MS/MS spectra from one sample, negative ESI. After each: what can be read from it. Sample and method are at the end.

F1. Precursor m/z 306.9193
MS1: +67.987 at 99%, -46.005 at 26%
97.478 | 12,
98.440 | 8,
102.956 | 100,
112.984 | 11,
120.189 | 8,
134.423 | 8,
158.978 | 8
Likely inorganic or metal-containing ion. A better scan would help confirm this. Retention 4.2 min. Collision energy 25.

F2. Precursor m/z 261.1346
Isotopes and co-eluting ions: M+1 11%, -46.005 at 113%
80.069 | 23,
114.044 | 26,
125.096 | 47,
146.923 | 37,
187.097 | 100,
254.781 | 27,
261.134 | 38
Best ion formula, uncertain: C12H21O6-. Retention 4.3 min. Collision energy 25.

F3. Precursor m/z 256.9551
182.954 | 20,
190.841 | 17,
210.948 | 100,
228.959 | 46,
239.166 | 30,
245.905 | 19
Likely inorganic or metal-containing ion. The spectrum may be mixed. Retention 4.3 min. Collision energy 25.

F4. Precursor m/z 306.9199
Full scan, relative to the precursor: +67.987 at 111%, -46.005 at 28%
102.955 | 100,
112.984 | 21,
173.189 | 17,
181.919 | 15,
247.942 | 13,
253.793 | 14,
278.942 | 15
Likely inorganic or metal-containing ion. Retention 4.4 min. Collision energy 25.

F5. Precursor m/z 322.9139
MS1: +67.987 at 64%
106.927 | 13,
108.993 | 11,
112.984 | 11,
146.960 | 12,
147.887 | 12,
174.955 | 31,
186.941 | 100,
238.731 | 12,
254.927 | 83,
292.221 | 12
Likely salt cluster ion: C2H6O7F3Na2K2-. Retention 4.1 min. Collision energy 25.

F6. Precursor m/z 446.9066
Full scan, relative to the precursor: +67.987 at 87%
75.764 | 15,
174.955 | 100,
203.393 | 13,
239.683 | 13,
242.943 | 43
Likely inorganic or metal-containing ion. A better scan would help confirm this. Retention 4.5 min. Collision energy 25.

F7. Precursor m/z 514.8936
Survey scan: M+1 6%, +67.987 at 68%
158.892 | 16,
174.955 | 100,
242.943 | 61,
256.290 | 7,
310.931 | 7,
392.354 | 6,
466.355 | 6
Likely inorganic or metal-containing ion. Retention 4.1 min. Collision energy 25.

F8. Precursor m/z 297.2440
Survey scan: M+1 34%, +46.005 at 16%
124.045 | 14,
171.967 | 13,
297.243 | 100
Best ion formula, uncertain: C18H33O3-. A better scan would help confirm this. Retention 4.4 min. Collision energy 25.

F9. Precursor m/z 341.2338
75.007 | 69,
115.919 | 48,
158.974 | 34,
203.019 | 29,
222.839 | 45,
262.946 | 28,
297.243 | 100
Best ion formula, uncertain: C19H33O5-. Much of the strong signal is not assigned to this ion. The spectrum may be mixed. Retention 4.4 min. Collision energy 25.

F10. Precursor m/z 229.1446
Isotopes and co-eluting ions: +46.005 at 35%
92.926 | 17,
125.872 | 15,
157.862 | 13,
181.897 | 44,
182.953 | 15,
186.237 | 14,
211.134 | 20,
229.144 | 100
Best ion formula, uncertain: C12H21O4-. Retention 4.4 min. Collision energy 25.

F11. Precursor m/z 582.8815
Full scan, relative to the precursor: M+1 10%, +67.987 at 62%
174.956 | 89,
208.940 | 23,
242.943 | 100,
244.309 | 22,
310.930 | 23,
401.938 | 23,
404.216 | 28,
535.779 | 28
Likely inorganic or metal-containing ion. Retention 4.4 min. Collision energy 25.

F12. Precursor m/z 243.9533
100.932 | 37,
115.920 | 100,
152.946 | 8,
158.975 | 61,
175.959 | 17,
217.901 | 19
Likely inorganic or metal-containing ion. Retention 4.3 min. Collision energy 25.

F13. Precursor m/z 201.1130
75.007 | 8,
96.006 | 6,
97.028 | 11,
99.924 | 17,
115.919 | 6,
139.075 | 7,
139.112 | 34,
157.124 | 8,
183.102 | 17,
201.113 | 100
Ion C10H17O4-, likely [M-H]- of C10H18O4; structure open. A better scan would help confirm this. The spectrum may be mixed. Retention 4.3 min. Collision energy 25.
Peak formulas, by exact mass: 139.075 C8H11O2- (C2H6O2 lost); 139.112 C9H15O- (CH2O3 lost); 157.124 C9H17O2- (CO2 lost); 183.102 C10H15O3- (H2O lost); 201.113 precursor
Structure candidates for C10H18O4 [M-H]-, most likely first: Sebacic acid, O=C(O)CCCCCCCCC(=O)O (13%); other (87%)

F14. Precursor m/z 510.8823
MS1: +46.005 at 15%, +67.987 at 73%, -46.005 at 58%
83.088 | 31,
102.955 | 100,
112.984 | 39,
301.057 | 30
Likely inorganic or metal-containing ion. A better scan would help confirm this. Retention 4.4 min. Collision energy 25.

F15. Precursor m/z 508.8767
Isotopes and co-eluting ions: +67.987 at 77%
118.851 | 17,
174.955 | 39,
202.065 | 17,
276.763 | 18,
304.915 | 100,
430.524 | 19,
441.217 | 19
Likely inorganic or metal-containing ion. Retention 4.1 min. Collision energy 25.

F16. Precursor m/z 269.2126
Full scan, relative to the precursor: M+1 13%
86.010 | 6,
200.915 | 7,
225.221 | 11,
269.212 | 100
Best ion formula, uncertain: C16H29O3-. Retention 4.2 min. Collision energy 25.

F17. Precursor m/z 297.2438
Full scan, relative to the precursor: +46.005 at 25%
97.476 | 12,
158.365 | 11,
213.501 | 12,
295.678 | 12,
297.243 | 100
Best ion formula, uncertain: C18H33O3-. A better scan would help confirm this. Retention 4.3 min. Collision energy 25.

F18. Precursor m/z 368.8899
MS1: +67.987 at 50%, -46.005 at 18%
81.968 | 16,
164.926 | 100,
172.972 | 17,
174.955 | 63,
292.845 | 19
Likely inorganic or metal-containing ion. Retention 4.1 min. Collision energy 25.

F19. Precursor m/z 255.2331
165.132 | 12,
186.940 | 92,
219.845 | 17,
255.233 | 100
Best ion formula, uncertain: C16H31O2-. The spectrum may be mixed. Retention 4.4 min. Collision energy 25.

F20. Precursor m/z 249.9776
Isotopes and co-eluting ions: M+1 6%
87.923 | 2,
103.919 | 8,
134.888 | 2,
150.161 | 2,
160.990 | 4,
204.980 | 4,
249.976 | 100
Likely inorganic or metal-containing ion. A better scan would help confirm this. Retention 4.4 min. Collision energy 25.

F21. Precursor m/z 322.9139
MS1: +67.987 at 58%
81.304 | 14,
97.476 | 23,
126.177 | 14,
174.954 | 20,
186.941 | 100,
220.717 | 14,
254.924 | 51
Likely salt cluster ion: C2H6O7F3Na2K2-. Retention 4.2 min. Collision energy 25.

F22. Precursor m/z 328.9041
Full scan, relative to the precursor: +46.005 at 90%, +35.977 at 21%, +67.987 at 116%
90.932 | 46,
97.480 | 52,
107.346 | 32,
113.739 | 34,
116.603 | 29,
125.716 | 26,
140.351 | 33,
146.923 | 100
Likely inorganic or metal-containing ion. A better scan would help confirm this. Retention 4.3 min. Collision energy 25.

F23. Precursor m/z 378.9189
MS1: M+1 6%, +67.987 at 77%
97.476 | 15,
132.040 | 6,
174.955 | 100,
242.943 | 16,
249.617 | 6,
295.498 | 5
Likely inorganic or metal-containing ion. A better scan would help confirm this. Retention 4.3 min. Collision energy 25.

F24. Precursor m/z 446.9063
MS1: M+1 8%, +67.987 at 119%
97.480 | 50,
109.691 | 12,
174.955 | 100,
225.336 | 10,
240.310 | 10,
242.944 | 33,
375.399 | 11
Likely inorganic or metal-containing ion. A better scan would help confirm this. Retention 4.2 min. Collision energy 25.

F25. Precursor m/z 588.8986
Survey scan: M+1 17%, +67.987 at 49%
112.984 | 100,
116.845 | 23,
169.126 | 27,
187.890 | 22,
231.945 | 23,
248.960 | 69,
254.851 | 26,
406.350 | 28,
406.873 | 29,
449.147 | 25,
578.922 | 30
Likely inorganic or metal-containing ion. Retention 4.2 min. Collision energy 25.

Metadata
MS platform: Thermo Q Exactive Orbitrap
Study design: Targeted lipidomics of RCC4 clear cell renal carcinoma cells comparing STBD1 knockdown with control shRNA cells. The study asks how STBD1 affects lipid composition and lipid droplet metabolism. Runs were acquired in positive and negative ion mode, with pooled QC runs.
Sample: run type: pooled QC; method: negative ion mode; sample source: Renal cancer cells (RCC4) Factor Value[Ion; chromatography: Reversed phase; ACQUITY UPLC CSH C18 (150 x 2.1mm,1.7um)
Data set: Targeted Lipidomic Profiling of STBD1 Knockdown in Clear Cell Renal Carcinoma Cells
